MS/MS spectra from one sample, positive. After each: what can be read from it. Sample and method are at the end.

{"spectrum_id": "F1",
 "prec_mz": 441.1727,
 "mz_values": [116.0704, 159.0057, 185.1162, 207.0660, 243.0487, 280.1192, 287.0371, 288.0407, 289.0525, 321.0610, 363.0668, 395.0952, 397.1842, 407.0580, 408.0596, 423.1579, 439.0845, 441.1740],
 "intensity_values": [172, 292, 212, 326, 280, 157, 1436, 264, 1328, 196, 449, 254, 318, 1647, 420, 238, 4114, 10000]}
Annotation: Likely formula C19H30O10 ([M+Na]+, ion C19H30NaO10+). tR 147 s.

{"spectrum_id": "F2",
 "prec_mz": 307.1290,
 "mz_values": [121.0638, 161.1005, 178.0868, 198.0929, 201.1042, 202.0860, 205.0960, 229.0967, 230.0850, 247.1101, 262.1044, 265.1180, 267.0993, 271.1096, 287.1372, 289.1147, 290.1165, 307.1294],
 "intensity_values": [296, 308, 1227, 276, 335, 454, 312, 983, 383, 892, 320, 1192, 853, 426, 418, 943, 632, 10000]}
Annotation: Likely formula C15H18N2O5 ([M+H]+, ion C15H19N2O5+). tR 118 s.

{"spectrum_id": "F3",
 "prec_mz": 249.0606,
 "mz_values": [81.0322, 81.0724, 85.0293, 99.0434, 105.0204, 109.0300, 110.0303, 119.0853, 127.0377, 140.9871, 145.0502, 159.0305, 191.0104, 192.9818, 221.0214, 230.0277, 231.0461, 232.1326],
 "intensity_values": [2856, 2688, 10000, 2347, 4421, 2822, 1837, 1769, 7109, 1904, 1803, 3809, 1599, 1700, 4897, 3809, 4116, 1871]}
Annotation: Ion formula probably C9H13O8+. Some main peaks are unassigned, so the spectrum may be mixed. tR 150 s.

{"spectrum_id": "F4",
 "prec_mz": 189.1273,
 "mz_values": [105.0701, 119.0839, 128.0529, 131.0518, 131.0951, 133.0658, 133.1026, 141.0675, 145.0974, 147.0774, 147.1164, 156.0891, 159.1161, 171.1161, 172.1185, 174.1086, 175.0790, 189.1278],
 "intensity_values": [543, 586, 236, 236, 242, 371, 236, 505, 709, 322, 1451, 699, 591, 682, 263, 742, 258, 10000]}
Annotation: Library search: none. Formula: undetermined. Losses from the precursor: H2O to 171.1161, CH2O to 159.1161, C2H2O to 147.1164. Low-mass fragments fit 159.1161 C12H15+, 147.1164 C11H15+, 105.0701 C8H9+. tR 128 s.

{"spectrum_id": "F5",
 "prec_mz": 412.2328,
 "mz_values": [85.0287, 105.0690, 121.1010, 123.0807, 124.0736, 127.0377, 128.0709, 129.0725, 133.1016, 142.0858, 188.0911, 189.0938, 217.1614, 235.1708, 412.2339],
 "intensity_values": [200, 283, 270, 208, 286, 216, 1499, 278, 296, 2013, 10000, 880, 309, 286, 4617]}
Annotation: Ion formula probably C21H34NO7+. A better scan would help confirm this. Confidence 0.81. tR 131 s.
Candidates for C21H33NO7 [M+H]+, with the chance of each: C=C(CC(=O)OCCCCCCCC)C(=O)OC(C)C(=O)N1CCCC1C(=O)O: 0.10; C=C(CC(=O)OCCCCCCCC)C(=O)OC(C)C(=O)OC(=O)C1CCCN1: 0.03; something else: 0.87
Fragment ions: 412.2339 = C21H34NO7+ precursor; 188.0911 = C8H14NO4+; 142.0858 = C7H12NO2+; 128.0709 = C6H10NO2+

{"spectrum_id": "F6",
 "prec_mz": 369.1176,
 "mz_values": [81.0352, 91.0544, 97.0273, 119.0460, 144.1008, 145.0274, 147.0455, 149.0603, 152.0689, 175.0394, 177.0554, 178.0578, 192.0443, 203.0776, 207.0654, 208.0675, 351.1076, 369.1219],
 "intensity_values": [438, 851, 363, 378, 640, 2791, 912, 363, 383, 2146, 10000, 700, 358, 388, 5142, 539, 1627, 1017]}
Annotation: Likely formula C17H20O9 ([M+H]+, ion C17H21O9+). A better scan would help confirm this. Confidence 0.77. tR 121 s.
Fragment ions: 369.1219 = C17H21O9+ precursor; 351.1076 = C17H19O8+ (loss of H2O); 207.0654 = C11H11O4+ (loss of C6H10O5); 177.0554 = C10H9O3+ (loss of C7H12O6); 175.0394 = C10H7O3+ (loss of C7H14O6); 145.0274 = C9H5O2+; 91.0544 = C7H7+

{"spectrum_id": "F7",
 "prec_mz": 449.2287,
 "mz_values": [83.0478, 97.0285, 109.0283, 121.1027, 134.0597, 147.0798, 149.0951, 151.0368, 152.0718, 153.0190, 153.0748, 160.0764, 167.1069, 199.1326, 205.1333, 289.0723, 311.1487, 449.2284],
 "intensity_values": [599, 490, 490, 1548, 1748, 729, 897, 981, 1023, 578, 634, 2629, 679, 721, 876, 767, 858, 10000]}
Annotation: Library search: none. Formula: undetermined. Low-mass fragments fit 167.1069 C10H15O2+, 109.0283 C6H5O2+, 97.0285 C5H5O2+. tR 132 s.

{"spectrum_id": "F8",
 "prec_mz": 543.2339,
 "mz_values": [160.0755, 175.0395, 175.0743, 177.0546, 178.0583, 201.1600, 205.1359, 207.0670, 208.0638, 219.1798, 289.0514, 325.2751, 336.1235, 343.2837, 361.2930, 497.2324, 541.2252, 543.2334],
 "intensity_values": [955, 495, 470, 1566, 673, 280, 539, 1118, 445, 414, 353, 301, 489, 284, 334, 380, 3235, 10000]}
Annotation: Ion formula probably C28H35N2O9+. A better scan would help confirm this. Confidence 0.75. tR 141 s.
Fragment ions: 543.2334 = C28H35N2O9+ precursor; 336.1235 = C20H18NO4+; 208.0638 = C13H8N2O+•; 207.0670 = C14H9NO+•; 201.1600 = C10H21N2O2+; 177.0546 = C10H9O3+; 175.0743 = C11H11O2+; 175.0395 = C10H7O3+; 160.0755 = C10H10NO+

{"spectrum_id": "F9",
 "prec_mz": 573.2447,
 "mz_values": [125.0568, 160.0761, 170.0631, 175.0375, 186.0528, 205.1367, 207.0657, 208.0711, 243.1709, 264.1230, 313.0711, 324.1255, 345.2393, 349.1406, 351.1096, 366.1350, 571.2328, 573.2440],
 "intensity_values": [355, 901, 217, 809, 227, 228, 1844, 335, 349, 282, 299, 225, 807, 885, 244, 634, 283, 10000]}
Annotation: Ion formula probably C29H37N2O10+. A better scan would help confirm this. Confidence 0.73. tR 130 s.
Fragment ions: 573.2440 = C29H37N2O10+ precursor; 351.1096 = C20H17NO5+•; 349.1406 = C17H21N2O6+; 313.0711 = C17H13O6+; 264.1230 = C14H18NO4+; 243.1709 = C12H23N2O3+; 207.0657 = C11H11O4+; 186.0528 = C8H10O5+•; 160.0761 = C10H10NO+

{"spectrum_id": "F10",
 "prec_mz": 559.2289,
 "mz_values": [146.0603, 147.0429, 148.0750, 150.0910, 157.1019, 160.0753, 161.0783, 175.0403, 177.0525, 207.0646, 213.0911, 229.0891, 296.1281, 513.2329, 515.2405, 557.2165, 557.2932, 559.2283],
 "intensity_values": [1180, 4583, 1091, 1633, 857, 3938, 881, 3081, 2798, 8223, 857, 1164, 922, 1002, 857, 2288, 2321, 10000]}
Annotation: Likely formula C28H34N2O10 ([M+H]+, ion C28H35N2O10+). A better scan would help confirm this. Confidence 0.75. tR 144 s.
Candidates for C28H34N2O10 [M+H]+, with the chance of each: CNCCc1c[nH]c2ccc(OC3OC(COC(=O)C=Cc4cc(OC)c(O)c(OC)c4)C(O)C(O)C3O)cc12 (in silico): 0.12; something else: 0.88
Fragment ions: 559.2283 = C28H35N2O10+ precursor; 515.2405 = C27H35N2O8+ (loss of CO2); 296.1281 = C18H18NO3+; 229.0891 = C17H11N+•; 213.0911 = C14H13O2+; 207.0646 = C11H11O4+; 160.0753 = C10H10NO+; 157.1019 = C12H13+; 150.0910 = C9H12NO+; 148.0750 = C9H10NO+; 146.0603 = C9H8NO+

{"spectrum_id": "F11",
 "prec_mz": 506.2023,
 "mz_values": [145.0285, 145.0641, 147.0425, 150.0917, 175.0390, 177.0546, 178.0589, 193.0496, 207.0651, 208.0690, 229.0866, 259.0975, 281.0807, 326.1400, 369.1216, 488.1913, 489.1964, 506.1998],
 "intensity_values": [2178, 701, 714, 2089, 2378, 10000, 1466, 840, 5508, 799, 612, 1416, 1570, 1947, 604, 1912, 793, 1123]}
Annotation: Likely formula C25H31NO10 ([M+H]+, ion C25H32NO10+). Confidence 0.87. tR 114 s.
Fragment ions: 506.1998 = C25H32NO10+ precursor; 488.1913 = C25H30NO9+ (loss of H2O); 281.0807 = C17H13O4+; 229.0866 = C14H13O3+; 207.0651 = C11H11O4+; 193.0496 = C10H9O4+; 177.0546 = C10H9O3+; 175.0390 = C10H7O3+; 150.0917 = C9H12NO+; 145.0641 = C10H9O+; 145.0285 = C9H5O2+

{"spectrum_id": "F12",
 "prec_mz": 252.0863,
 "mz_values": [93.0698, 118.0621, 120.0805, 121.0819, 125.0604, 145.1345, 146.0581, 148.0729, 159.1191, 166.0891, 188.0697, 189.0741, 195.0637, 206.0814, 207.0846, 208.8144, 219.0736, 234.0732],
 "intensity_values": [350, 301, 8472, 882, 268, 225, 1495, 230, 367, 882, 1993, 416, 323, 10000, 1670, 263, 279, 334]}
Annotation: [M+H]+ of C12H13NO5, probably n-carboxyacetyl-d-phenylalanine, O=C(O)CC(=O)NC(Cc1ccccc1)C(=O)O. Confidence 0.72. tR 118 s.
Candidates for C12H13NO5 [M+H]+, with the chance of each: n-carboxyacetyl-d-phenylalanine, O=C(O)CC(=O)NC(Cc1ccccc1)C(=O)O: 0.72; something else: 0.28
Fragment ions: 206.0814 = C11H12NO3+ (loss of CH2O2); 188.0697 = C11H10NO2+ (loss of CH2O2 + H2O); 120.0805 = C8H10N+ phenylalanine immonium

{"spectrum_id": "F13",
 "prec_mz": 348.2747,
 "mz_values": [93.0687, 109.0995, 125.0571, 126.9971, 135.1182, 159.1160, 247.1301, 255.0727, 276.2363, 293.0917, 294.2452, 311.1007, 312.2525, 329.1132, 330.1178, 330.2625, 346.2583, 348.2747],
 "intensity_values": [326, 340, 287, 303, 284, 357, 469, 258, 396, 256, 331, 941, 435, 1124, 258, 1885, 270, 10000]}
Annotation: Ion formula probably C18H38NO5+. tR 152 s.

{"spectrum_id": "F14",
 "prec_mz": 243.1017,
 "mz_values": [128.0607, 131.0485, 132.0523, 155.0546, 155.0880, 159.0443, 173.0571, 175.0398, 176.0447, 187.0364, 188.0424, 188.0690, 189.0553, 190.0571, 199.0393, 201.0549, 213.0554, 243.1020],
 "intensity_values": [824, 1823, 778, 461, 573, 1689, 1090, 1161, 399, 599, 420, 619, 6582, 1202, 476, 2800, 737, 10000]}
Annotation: The ion is C15H15O3+. A better scan would help confirm this. Confidence 0.98. tR 129 s.
Candidates, with the chance of each: Auraptenol, C=C(C)C(O)Cc1c(OC)ccc2ccc(=O)oc12 as [M+H-H2O]+: 0.06; Meranzin, COc1ccc2ccc(=O)oc2c1CC(O)C(C)(C)O as [M+H-2H2O]+: 0.04; something else: 0.90
Fragment ions: 243.1020 = C15H15O3+ precursor; 213.0554 = C13H9O3+ (loss of C2H6); 201.0549 = C12H9O3+ (loss of C3H6); 199.0393 = C12H7O3+ (loss of C3H8); 189.0553 = C11H9O3+ (loss of C4H6); 175.0398 = C10H7O3+ (loss of C5H8); 159.0443 = C10H7O2+ (loss of C5H8O); 131.0485 = C9H7O+ (loss of C6H8O2)

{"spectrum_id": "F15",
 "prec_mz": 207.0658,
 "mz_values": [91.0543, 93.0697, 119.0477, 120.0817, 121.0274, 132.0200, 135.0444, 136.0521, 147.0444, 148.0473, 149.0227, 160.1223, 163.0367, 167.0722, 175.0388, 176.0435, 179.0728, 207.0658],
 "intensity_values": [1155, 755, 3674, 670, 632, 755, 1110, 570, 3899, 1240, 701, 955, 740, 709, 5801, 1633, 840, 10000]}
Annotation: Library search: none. Formula: undetermined. Losses from the precursor: CH4O to 175.0388, C2H4O2 to 147.0444. Low-mass fragments fit 93.0697 C7H9+, 91.0543 C7H7+. Commonly read as 91.0543 (benzyl or tropylium), though other structures fit. tR 111 s.

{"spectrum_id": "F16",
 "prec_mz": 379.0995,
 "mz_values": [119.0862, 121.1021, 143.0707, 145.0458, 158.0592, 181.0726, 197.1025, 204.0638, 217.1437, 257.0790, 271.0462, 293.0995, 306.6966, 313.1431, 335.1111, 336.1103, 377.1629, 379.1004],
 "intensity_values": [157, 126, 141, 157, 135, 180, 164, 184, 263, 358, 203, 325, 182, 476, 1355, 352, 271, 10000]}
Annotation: Ion formula probably C16H20NaO9+. tR 128 s.

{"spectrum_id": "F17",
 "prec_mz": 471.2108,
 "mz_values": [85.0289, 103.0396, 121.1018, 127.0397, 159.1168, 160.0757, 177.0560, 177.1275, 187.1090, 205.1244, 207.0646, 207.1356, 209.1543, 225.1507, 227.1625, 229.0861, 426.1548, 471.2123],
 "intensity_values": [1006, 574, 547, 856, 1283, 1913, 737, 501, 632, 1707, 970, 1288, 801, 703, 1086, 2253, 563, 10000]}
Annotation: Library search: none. Formula: undetermined. Low-mass fragments fit 159.1168 C12H15+, 85.0289 C4H5O2+. tR 147 s.

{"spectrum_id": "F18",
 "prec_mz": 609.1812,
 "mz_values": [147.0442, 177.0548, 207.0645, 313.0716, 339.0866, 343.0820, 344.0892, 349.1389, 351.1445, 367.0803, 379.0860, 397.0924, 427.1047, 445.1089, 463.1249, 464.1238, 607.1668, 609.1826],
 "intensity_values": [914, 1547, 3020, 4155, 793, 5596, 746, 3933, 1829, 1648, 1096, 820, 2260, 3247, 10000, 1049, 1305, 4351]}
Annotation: Likely formula C28H32O15 ([M+H]+, ion C28H33O15+). Likely class: Flavonoids. Confidence 0.83. tR 148 s.
Fragment ions: 609.1826 = C28H33O15+ precursor; 463.1249 = C22H23O11+ (loss of C6H10O4); 397.0924 = C21H17O8+; 379.0860 = C14H19O12+; 367.0803 = C20H15O7+; 351.1445 = C18H23O7+; 343.0820 = C18H15O7+; 339.0866 = C19H15O6+; 313.0716 = C17H13O6+; 207.0645 = C11H11O4+; 177.0548 = C10H9O3+; 147.0442 = C9H7O2+

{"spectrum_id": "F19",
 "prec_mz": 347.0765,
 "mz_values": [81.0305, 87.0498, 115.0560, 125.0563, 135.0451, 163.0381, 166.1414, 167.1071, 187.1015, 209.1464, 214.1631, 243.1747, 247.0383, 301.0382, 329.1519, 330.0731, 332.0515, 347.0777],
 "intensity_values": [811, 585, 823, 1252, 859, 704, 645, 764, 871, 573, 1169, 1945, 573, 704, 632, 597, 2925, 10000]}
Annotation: Ion formula probably C17H15O8+. tR 136 s.

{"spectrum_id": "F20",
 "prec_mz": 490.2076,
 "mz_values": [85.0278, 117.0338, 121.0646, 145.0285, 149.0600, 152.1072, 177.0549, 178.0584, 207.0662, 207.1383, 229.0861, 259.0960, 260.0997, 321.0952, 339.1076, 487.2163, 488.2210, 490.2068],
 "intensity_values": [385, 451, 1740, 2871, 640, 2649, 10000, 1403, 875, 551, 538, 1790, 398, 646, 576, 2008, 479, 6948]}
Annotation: Likely formula C25H31NO9 ([M+H]+, ion C25H32NO9+). Confidence 0.83. tR 133 s.
Candidates for C25H31NO9 [M+H]+, with the chance of each: CNCCc1ccc(OC2OC(COC(=O)C=Cc3ccc(O)c(OC)c3)C(O)C(O)C2O)cc1 (in silico): 0.18; something else: 0.82
Fragment ions: 490.2068 = C25H32NO9+ precursor; 339.1076 = C16H19O8+ (loss of C9H13NO); 259.0960 = C15H15O4+; 229.0861 = C14H13O3+; 207.1383 = C13H19O2+; 177.0549 = C10H9O3+; 152.1072 = C9H14NO+; 149.0600 = C9H9O2+; 145.0285 = C9H5O2+; 121.0646 = C8H9O+; 117.0338 = C8H5O+

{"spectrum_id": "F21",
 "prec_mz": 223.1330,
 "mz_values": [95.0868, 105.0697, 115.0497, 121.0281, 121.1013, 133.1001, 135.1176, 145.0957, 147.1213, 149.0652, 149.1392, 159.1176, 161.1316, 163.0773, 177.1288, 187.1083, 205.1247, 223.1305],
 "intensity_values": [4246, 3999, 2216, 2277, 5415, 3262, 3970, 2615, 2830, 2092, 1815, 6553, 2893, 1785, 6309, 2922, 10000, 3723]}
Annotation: The ion is C13H19O3+. tR 146 s.

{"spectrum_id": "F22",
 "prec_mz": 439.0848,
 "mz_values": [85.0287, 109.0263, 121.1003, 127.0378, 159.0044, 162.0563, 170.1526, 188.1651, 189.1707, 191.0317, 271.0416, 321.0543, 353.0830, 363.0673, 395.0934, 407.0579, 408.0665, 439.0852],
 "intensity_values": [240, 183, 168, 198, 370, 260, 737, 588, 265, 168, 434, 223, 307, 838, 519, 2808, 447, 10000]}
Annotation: Ion formula probably C17H20NaO12+. Confidence 0.84. tR 140 s.
Fragment ions: 439.0852 = C17H20NaO12+ precursor; 408.0665 = C16H17NaO11+•; 407.0579 = C16H16NaO11+ (loss of CH4O); 395.0934 = C16H20NaO10+ (loss of CO2); 363.0673 = C15H16NaO9+ (loss of C2H4O3); 353.0830 = C14H18NaO9+ (loss of C3H2O3); 271.0416 = C9H12NaO8+ (loss of C8H8O4); 191.0317 = C8H8NaO4+; 159.0044 = C7H4NaO3+; 121.1003 = C9H13+; 109.0263 = C4H6NaO2+; 85.0287 = C4H5O2+

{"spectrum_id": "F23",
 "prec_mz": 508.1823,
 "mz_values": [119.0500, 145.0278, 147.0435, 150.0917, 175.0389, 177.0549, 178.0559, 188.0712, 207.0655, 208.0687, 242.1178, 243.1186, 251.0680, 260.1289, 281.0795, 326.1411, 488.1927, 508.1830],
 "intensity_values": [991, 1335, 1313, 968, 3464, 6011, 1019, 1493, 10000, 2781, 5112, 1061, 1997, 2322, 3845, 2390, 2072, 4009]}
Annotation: Ion formula probably C24H30NO11+. Confidence 0.55. tR 120 s.
Fragment ions: 508.1830 = C24H30NO11+ precursor; 260.1289 = C15H18NO3+; 242.1178 = C15H16NO2+; 207.0655 = C11H11O4+; 188.0712 = C11H10NO2+; 177.0549 = C10H9O3+; 175.0389 = C10H7O3+; 150.0917 = C9H12NO+; 147.0435 = C9H7O2+; 145.0278 = C9H5O2+; 119.0500 = C8H7O+

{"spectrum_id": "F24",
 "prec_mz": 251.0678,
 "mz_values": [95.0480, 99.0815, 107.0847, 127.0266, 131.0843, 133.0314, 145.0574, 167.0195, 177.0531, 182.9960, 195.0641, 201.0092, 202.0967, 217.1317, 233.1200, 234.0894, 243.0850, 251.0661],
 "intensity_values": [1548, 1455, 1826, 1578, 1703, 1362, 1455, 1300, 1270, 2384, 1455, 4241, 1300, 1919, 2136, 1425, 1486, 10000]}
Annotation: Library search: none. Formula: undetermined. tR 125 s.

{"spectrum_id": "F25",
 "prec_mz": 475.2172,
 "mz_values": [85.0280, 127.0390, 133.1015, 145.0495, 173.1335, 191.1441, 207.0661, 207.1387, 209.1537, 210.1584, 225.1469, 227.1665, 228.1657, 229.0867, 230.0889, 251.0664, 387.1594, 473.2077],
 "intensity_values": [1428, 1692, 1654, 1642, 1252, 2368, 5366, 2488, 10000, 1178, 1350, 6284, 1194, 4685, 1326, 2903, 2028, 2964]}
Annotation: Likely formula C22H34O11 ([M+H]+, ion C22H35O11+). Confidence 0.78. tR 151 s.
Fragment ions: 229.0867 = C14H13O3+; 209.1537 = C13H21O2+; 207.1387 = C13H19O2+; 207.0661 = C11H11O4+; 145.0495 = C6H9O4+; 133.1015 = C10H13+; 127.0390 = C6H7O3+; 85.0280 = C4H5O2+

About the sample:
Sample origin: Citrus sinensis
Acquired on: maXis 4G
Preparation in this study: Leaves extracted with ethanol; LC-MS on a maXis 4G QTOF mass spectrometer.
Method: maXis 4G LC-MS
Extract: ethanol
Material: leaf
Study: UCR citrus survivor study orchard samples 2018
